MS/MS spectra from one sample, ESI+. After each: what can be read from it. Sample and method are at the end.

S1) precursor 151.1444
122.0614 2
120.0431 2
109.0532 2
108.0452 3
77.0793 4
76.0761 100 C3H10NO+ (loss of C3H9NO)
59.0732 3
58.0670 13
Best ion formula, uncertain: C6H19N2O2+. The call may need more than this one scan. Estimated probability 0.84. RT = 0.2 min

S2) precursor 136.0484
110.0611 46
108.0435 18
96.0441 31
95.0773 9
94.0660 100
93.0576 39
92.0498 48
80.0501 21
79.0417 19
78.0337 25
By mass alone: 78.0337 C5H4N+. RT = 0.2 min

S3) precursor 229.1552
229.1557 69 C11H21N2O3+ (precursor)
169.0360 8
143.0901 6
142.0867 91 C7H12NO2+ (loss of C4H9NO)
124.0755 6 C7H10NO+
118.0864 9 C5H12NO2+
114.0909 9 C6H12NO+
114.0660 100
96.0807 6 C6H10N+
70.0658 17 C4H8N+
Composition C11H21N2O3+; not identified further. A better scan would help confirm this. Estimated probability 0.97. RT = 0.3 min

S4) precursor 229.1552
229.1553 93 C11H21N2O3+ (precursor)
143.0898 7
142.0865 100 C7H12NO2+ (loss of C4H9NO)
124.0758 5 C7H10NO+
116.1073 7 C6H14NO+
116.0711 4
114.0917 7 C6H12NO+
114.0555 10 C5H8NO2+
96.0812 6 C6H10N+
70.0657 17 C4H8N+
[M]+ of C11H21N2O3; best candidate, uncertain: Tmap, CC(C(=O)N1CCCC1C(=O)[O-])[N+](C)(C)C. Estimated probability 0.68. RT = 0.3 min.
Possible structures (probability): 0.68 Tmap, CC(C(=O)N1CCCC1C(=O)[O-])[N+](C)(C)C as [M]+; 0.03 C[N+](C)(C)CCC(=O)N1CCCC1C(=O)O as [M]+ (in silico); 0.29 none of these

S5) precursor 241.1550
241.1549 100 C12H21N2O3+ (precursor)
213.1611 1 C11H21N2O2+ (loss of CO)
196.0978 12 C10H14NO3+ (loss of C2H7N)
183.0503 2
168.1008 3
155.0567 2
144.1020 3 C7H14NO2+ (loss of C5H7NO)
128.1073 6 C7H14NO+
110.0339 2
84.0820 4
Best ion formula, uncertain: C12H21N2O3+. A better scan would help confirm this. Estimated probability 0.76. RT = 0.4 min

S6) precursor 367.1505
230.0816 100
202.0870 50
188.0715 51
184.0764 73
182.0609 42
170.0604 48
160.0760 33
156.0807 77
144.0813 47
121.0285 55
Possibly a dimer of the ion at 184.0764. By mass alone: 156.0807 C11H10N+, 144.0813 C10H10N+. RT = 0.4 min

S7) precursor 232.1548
173.0809 7 C8H13O4+ (loss of C3H9N)
152.0348 4
144.1002 7
139.0038 8
124.0386 11
98.0634 3
96.0165 9
95.0130 100 C5H3O2+
85.0289 74 C4H5O2+
84.0814 9 C5H10N+
Composition C11H22NO4+; not identified further. A better scan would help confirm this. Estimated probability 0.98. RT = 0.5 min

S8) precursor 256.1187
197.0445 11 C9H9O5+ (loss of C3H9N)
175.1228 23
149.1166 11
148.1137 47
144.1027 17 C7H14NO2+
130.0502 40 C5H8NO3+
121.0290 69 C7H5O2+
95.0132 27 C5H3O2+
85.0285 100 C4H5O2+
84.0459 22
[M+H]+ of C12H17NO5; best candidate, uncertain: 2-furoylcarnitine, C[N+](C)(C)CC(CC(=O)[O-])OC(=O)c1ccco1. Estimated probability 0.52. RT = 0.5 min.
Possible structures for C12H17NO5 [M+H]+ (probability): 0.52 2-furoylcarnitine, C[N+](C)(C)CC(CC(=O)[O-])OC(=O)c1ccco1; 0.48 none of these

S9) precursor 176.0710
174.0928 60
146.0995 7
145.0835 7
144.0812 23
135.0669 5
133.0518 5
132.0789 14
107.0731 15 C7H9N+•
94.0626 5
81.0340 100 C5H5O+ (loss of C5H5NO)
Best ion formula, uncertain: C10H10NO2+. Estimated probability 0.54. RT = 0.6 min

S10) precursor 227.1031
170.0459 7 C7H8NO4+ (loss of C3H7N)
163.0865 4
152.0385 5
151.0406 29
142.0874 3
136.0787 3
135.0909 3
124.0392 11 C6H6NO2+
95.0131 100 C5H3O2+
70.0668 3
C10H15N2O4+; most likely C10H14N2O4 as [M+H]+. No structure assigned. Likely class: Carboxylic acids and derivatives. Estimated probability 0.88. RT = 0.6 min.
Possible structures for C10H14N2O4 [M+H]+ (probability): 0.17 N-[2-(3-hydroxypropylamino)-2-oxoethyl]furan-2-carboxamide, O=C(CNC(=O)c1ccco1)NCCCO; 0.83 none of these

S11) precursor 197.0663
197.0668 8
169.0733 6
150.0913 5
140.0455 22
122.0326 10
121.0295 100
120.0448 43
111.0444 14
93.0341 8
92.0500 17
Best ion formula, uncertain: C7H9N4O3+. A better scan would help confirm this. RT = 0.6 min

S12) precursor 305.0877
145.0592 6
141.0173 27
130.0572 9
129.0552 100 C6H9O3+
127.0791 5
123.0058 6
113.0222 10
101.0609 10 C5H9O2+
95.0130 17 C5H3O2+
85.0279 7 C4H5O2+
Best ion formula, uncertain: C12H17O9+. A better scan would help confirm this. Estimated probability 0.73. RT = 0.6 min

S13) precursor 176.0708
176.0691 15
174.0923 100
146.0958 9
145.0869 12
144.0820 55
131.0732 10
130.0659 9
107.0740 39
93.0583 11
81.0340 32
Best ion formula, uncertain: C10H10NO2+. RT = 0.7 min

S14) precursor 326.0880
244.0931 5
196.1442 10
181.0733 5
153.0582 4
152.0695 12
150.0543 6 C8H8NO2+
141.0174 6
134.0594 22 C8H8NO+
133.0494 7
132.0447 100 C8H6NO+
C14H16NO8+; most likely C14H15NO8 as [M+H]+. No structure assigned. A better scan would help confirm this. Estimated probability 0.84. RT = 0.7 min.
Possible structures for C14H15NO8 [M+H]+ (probability): 0.11 O=C1Nc2ccccc2C1OC1OC(C(=O)O)C(O)C(O)C1O (in silico); 0.06 Dihyroxy-1H-indole glucuronide I, O=C(O)C1OC(Oc2cc3[nH]ccc3cc2O)C(O)C(O)C1O; 0.04 N#CC(OC(=O)C1OC(O)C(O)C(O)C1O)c1ccc(O)cc1; 0.79 none of these

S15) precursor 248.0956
145.0783 7
135.0436 25 C8H7O2+
134.0592 37
126.0923 11
125.0580 11
109.0286 7 C6H5O2+
107.0491 100 C7H7O+
95.0495 9 C6H7O+
83.0499 19 C5H7O+
79.0547 19 C6H7+
Best ion formula, uncertain: C10H18NO4S+. Estimated probability 0.77. RT = 0.8 min

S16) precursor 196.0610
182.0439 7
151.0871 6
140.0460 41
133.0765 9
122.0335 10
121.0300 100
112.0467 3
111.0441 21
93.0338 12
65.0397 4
Composition C9H10NO4+; not identified further. A better scan would help confirm this. Much of the strong signal is not assigned to this ion. RT = 0.8 min

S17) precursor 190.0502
163.0592 11
162.0555 100 C9H8NO2+ (loss of CO)
147.0667 6
146.0602 36 C9H8NO+ (loss of CO2)
144.0449 33 C9H6NO+ (loss of CH2O2)
116.0494 23 C8H6N+ (loss of C2H2O3)
108.0451 7 C6H6NO+ (loss of C4H2O2)
91.0550 8 C7H7+ (loss of C3HNO3)
89.0395 8 C7H5+
81.0331 8 C5H5O+
[M+H]+ of C10H7NO3, probably Kynurenic acid, O=C(O)c1cc(=O)c2ccccc2[nH]1. Likely class: Quinolines and derivatives. Estimated probability 0.75. RT = 1.0 min.
Possible structures for C10H7NO3 [M+H]+ (probability): 0.75 Kynurenic acid, O=C(O)c1cc(=O)c2ccccc2[nH]1; 0.05 8-hydroxy-2-quinolinecarboxylic acid, O=C(O)c1ccc2cccc(O)c2n1; 0.20 none of these

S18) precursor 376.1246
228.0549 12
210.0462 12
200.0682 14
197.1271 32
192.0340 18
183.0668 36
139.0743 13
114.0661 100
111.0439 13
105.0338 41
Composition C15H22NO10+; not identified further. A better scan would help confirm this. RT = 1.3 min

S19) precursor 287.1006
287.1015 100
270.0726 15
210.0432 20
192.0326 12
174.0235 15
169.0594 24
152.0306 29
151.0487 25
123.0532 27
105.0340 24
Composition C13H16N2NaO4+; not identified further. RT = 1.4 min

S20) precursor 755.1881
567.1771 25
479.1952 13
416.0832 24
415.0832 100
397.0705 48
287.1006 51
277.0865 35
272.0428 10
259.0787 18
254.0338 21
Tentative formulas, best first: C23H40N4O22P+ 0.14. RT = 1.5 min

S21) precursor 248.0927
246.1684 8
187.0985 9
144.0986 6
137.0808 6
136.0753 17 C8H10NO+
130.0504 49 C5H8NO3+
92.0571 5
91.0538 44 C7H7+
85.0283 100 C4H5O2+
84.0449 50 C4H6NO+
C13H14NO4+; most likely C13H13NO4 as [M+H]+. No structure assigned. Estimated probability 0.74. RT = 1.7 min

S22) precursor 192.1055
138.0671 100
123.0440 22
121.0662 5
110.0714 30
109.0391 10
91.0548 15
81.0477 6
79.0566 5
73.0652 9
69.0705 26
Best ion formula, uncertain: C8H18NO2S+. The call may need more than this one scan. Much of the strong signal is not assigned to this ion. RT = 1.9 min

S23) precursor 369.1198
195.0817 5 C14H11O+
194.0816 29
193.0486 15
178.0601 15
177.0552 100 C10H9O3+
163.0378 6
149.1079 5
149.0587 5
145.0280 55 C9H5O2+
117.0345 15 C8H5O+
[M+H]+ of C17H20O9; a weak lead is 4-Feruloylquinic acid, COc1cc(C=CC(=O)OC2C(O)CC(O)(C(=O)O)CC2O)ccc1O or something close to it. A better scan would help confirm this. Estimated probability 0.51. RT = 2.1 min.
Possible structures for C17H20O9 [M+H]+ (probability): 0.30 3-O-Feruloylquinic acid, COc1cc(C=CC(=O)OC2CC(O)(C(=O)O)CC(O)C2O)ccc1O; 0.10 4-Feruloylquinic acid, COc1cc(C=CC(=O)OC2C(O)CC(O)(C(=O)O)CC2O)ccc1O; 0.03 Methyl chlorogenate, COC(=O)C1(O)CC(O)C(O)C(OC(=O)C=Cc2ccc(O)c(O)c2)C1; 0.57 none of these

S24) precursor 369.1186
195.0674 5
193.0497 5 C10H9O4+
178.0574 8
177.0551 100 C10H9O3+
163.0391 5 C9H7O3+
149.1080 3
149.0603 11 C9H9O2+
146.0313 4
145.0290 60 C9H5O2+
117.0336 8 C8H5O+
[M+H]+ of C17H20O9; best candidate, uncertain: 3-O-Feruloylquinic acid, COc1cc(C=CC(=O)OC2CC(O)(C(=O)O)CC(O)C2O)ccc1O. Likely class: Organooxygen compounds. Estimated probability 0.68. RT = 2.1 min.
Possible structures for C17H20O9 [M+H]+ (probability): 0.68 3-O-Feruloylquinic acid, COc1cc(C=CC(=O)OC2CC(O)(C(=O)O)CC(O)C2O)ccc1O; 0.08 COc1ccc(C=CC(=O)OC2CC(O)(C(=O)O)CC(O)C2O)cc1O; 0.04 4-Feruloylquinic acid, COc1cc(C=CC(=O)OC2C(O)CC(O)(C(=O)O)CC2O)ccc1O; 0.20 none of these

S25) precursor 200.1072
165.0536 4
125.0235 5
125.0052 13
107.0849 4
106.0740 12
105.0700 100 C8H9+ (loss of C5H5NO)
105.0438 8
103.0534 12
95.0482 5
79.0531 9
Best ion formula, uncertain: C13H14NO+. The call may need more than this one scan. Estimated probability 0.84. RT = 2.4 min

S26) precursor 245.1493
229.0993 7
186.0912 8
148.0799 6
147.0786 16
130.0498 100 C5H8NO3+
129.0658 11 C5H9N2O2+
116.1075 10 C6H14NO+
86.0964 9 C5H12N+
84.0451 28 C4H6NO+
83.0602 9 C4H7N2+
[M+H]+ of C11H20N2O4, probably hexanoylglutamine, CCCCCC(=O)NC(CCC(N)=O)C(=O)O. Likely class: Carboxylic acids and derivatives. Estimated probability 0.76. RT = 2.4 min.
Possible structures for C11H20N2O4 [M+H]+ (probability): 0.76 hexanoylglutamine, CCCCCC(=O)NC(CCC(N)=O)C(=O)O; 0.24 none of these

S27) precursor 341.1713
180.0659 20 C9H10NO3+
168.0655 17 C8H10NO3+
166.0866 46 C9H12NO2+
165.0551 22 C9H9O3+
164.0710 63 C9H10NO2+
162.0571 13
148.0758 19 C9H10NO+
147.0437 21 C9H7O2+
141.0180 15 C6H5O4+
136.0763 100 C8H10NO+
Best ion formula, uncertain: C16H25N2O6+. Estimated probability 0.59. RT = 2.4 min

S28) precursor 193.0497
193.0503 28 C10H9O4+ (precursor)
165.0548 100 C9H9O3+ (loss of CO)
147.0912 16
146.0603 96
137.0584 23
132.0452 31
128.0494 61
121.0294 61 C7H5O2+ (loss of C3H4O2)
105.0329 33 C7H5O+ (loss of C3H4O3)
77.0391 16 C6H5+
Best ion formula, uncertain: C10H9O4+. Estimated probability 0.89. RT = 2.4 min

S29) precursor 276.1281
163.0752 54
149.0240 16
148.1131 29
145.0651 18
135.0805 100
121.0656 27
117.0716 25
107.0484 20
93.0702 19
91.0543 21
By mass alone: 148.1131 C10H14N+, 93.0702 C7H9+, 91.0543 C7H7+. RT = 2.7 min

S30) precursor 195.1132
195.1139 7 C10H15N2O2+ (precursor)
150.1102 11
149.1074 100 C9H13N2+ (loss of CH2O2)
139.0847 5
135.0903 12
123.0912 27 C7H11N2+ (loss of C3H4O2)
122.0832 20 C7H10N2+•
121.0759 14 C7H9N2+ (loss of C3H6O2)
107.0597 5 C6H7N2+ (loss of C4H8O2)
80.0491 5 C5H6N+
C10H15N2O2+; most likely C10H14N2O2 as [M+H]+. No structure assigned. A better scan would help confirm this. Estimated probability 0.84. RT = 2.7 min

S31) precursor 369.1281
195.1150 11
195.0630 10
179.0703 8 C10H11O3+
177.0553 84 C10H9O3+
176.0708 49 C10H10NO2+
149.0599 13 C9H9O2+
145.0290 46 C9H5O2+
141.0198 10
131.0685 19
130.0652 100 C9H8N+
C16H21N2O8+; most likely C16H17NO8 as [M+NH4]+. No structure assigned. Estimated probability 0.76. RT = 2.7 min.
Possible structures for C16H17NO8 [M+NH4]+ (probability): 0.13 Indolylacetylglucuronide, O=C(Cc1c[nH]c2ccccc12)OC1OC(C(=O)O)C(O)C(O)C1O; 0.04 O=C(O)Cc1cn(C2OC(C(=O)O)C(O)C(O)C2O)c2ccccc12 (in silico); 0.83 none of these

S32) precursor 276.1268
181.0864 21 C10H13O3+ (loss of C2H9NOS)
163.0751 60 C10H11O2+
136.0824 12
135.0806 100 C9H11O+
121.0655 29 C8H9O+
117.0697 25 C9H9+
107.0493 17 C7H7O+
93.0701 26 C7H9+
91.0547 15 C7H7+
79.0548 11 C6H7+
Best ion formula, uncertain: C12H22NO4S+. Estimated probability 0.66. RT = 2.7 min

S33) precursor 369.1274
178.0583 9
177.0544 85 C10H9O3+
176.0707 51 C10H10NO2+
149.0602 11 C9H9O2+
146.0321 6
145.0287 47 C9H5O2+
131.0675 15
130.0655 100 C9H8N+
117.0330 7 C8H5O+
111.0443 4
C16H21N2O8+; most likely C16H17NO8 as [M+NH4]+. No structure assigned. Estimated probability 0.77. RT = 2.7 min.
Possible structures for C16H17NO8 [M+NH4]+ (probability): 0.13 Indolylacetylglucuronide, O=C(Cc1c[nH]c2ccccc12)OC1OC(C(=O)O)C(O)C(O)C1O; 0.04 O=C(O)Cc1cn(C2OC(C(=O)O)C(O)C(O)C2O)c2ccccc12 (in silico); 0.83 none of these

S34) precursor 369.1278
179.0667 4
178.0570 7
177.0552 47 C10H9O3+
176.0710 57 C10H10NO2+
170.0587 3
149.0600 6 C9H9O2+
145.0287 25 C9H5O2+
131.0680 10
130.0654 100 C9H8N+
117.0336 5 C8H5O+
C16H21N2O8+; most likely C16H17NO8 as [M+NH4]+. No structure assigned. Estimated probability 0.78. RT = 2.7 min.
Possible structures for C16H17NO8 [M+NH4]+ (probability): 0.13 Indolylacetylglucuronide, O=C(Cc1c[nH]c2ccccc12)OC1OC(C(=O)O)C(O)C(O)C1O; 0.04 O=C(O)Cc1cn(C2OC(C(=O)O)C(O)C(O)C2O)c2ccccc12 (in silico); 0.83 none of these

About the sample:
Sample origin: Homo sapiens
Mass spectrometer: maXis
Study design: Human urine from 10 individuals was aliquoted in biological triplicates and stored under five different conditions. The study compares how storage method affects the urine metabolome.
Material: urine
Treatment: storage in fridge for 24 hours
Dataset: Urine Storage Study 5.16.22
